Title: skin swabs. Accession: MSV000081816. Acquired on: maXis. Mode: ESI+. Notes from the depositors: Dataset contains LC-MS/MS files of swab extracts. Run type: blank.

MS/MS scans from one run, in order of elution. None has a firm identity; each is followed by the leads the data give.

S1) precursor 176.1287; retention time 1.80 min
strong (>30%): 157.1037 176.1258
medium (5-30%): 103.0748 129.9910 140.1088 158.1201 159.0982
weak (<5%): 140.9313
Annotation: Ion formula probably C8H18NO3+.

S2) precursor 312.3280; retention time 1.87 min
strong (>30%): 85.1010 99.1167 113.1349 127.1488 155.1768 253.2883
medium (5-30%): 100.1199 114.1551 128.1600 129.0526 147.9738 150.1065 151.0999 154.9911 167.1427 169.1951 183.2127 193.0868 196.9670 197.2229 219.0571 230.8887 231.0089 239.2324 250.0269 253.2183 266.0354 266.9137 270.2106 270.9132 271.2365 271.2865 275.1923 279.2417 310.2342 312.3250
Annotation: Formula candidates: C20H42NO+ (score 0.21, explains 39%). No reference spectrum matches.

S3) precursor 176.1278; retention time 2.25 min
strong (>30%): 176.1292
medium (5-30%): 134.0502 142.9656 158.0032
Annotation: Ion formula probably C8H18NO3+.

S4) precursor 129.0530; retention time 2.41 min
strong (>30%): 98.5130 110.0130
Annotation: Ion formula probably C6H9O3+. May be an in-source fragment. Some main peaks are unassigned, so the spectrum may be mixed.

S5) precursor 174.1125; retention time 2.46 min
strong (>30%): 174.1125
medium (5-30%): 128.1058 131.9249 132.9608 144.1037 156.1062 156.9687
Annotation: Ion C8H16NO3+, likely [M+H]+ of C8H15NO3; structure open.

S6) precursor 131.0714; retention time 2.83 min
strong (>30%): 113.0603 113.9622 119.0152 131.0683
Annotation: Ion formula probably C6H11O3+.

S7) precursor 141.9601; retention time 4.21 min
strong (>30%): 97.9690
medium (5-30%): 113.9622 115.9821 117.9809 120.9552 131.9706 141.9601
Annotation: Likely inorganic or metal-containing ion.

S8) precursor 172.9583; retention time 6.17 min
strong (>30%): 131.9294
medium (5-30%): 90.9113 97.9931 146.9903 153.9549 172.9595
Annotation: Likely inorganic or metal-containing ion. This scan alone may not settle the call.

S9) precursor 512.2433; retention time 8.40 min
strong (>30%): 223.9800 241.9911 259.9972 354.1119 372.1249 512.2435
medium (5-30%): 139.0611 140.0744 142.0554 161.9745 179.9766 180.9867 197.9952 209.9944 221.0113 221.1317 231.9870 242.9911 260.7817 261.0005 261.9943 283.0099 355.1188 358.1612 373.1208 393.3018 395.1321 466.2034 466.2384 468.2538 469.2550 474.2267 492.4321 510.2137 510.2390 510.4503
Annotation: Losses from the precursor: CO2 to 468.2538, CH2O2 to 466.2384. No formula scored well. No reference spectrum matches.
